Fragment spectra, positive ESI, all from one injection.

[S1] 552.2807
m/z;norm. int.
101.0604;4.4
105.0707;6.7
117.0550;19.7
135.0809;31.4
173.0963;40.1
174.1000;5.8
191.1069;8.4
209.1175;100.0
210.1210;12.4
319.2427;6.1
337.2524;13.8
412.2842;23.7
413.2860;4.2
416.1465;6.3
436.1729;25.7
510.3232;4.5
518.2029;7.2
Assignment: By mass alone: 117.0550 C5H9O3+, 105.0707 C8H9+. No formula scored well. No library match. Eluted at 7.8 min.

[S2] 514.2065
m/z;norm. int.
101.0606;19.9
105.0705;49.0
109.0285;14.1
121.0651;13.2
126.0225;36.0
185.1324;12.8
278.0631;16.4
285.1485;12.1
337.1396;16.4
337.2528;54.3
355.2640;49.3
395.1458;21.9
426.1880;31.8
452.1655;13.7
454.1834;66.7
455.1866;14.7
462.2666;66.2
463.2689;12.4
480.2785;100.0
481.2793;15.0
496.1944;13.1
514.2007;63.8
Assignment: By mass alone: 105.0705 C8H9+, 101.0606 C5H9O2+. No formula scored well. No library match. Eluted at 7.8 min.

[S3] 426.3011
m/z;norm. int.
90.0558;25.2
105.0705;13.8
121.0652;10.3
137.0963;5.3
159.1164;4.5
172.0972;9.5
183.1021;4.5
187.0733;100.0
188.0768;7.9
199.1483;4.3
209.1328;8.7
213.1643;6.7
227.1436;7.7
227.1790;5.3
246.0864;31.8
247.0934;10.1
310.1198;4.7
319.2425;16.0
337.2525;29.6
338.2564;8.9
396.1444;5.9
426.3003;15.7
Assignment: Ion formula probably C27H40NO3+. Possibly formed in the source. Much of the strong signal is not assigned to this ion. Eluted at 7.8 min.

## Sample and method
Source: Fusarium fujikuroi
Mass spectrometer: Q Exactive
This injection: material: culture extract; treatment: unconditioned medium control; medium: low-nitrogen ICI medium (6 mM NH4NO3)
Title: Fusarium
Tags: Co-Culture 10% ICI 100% ICI
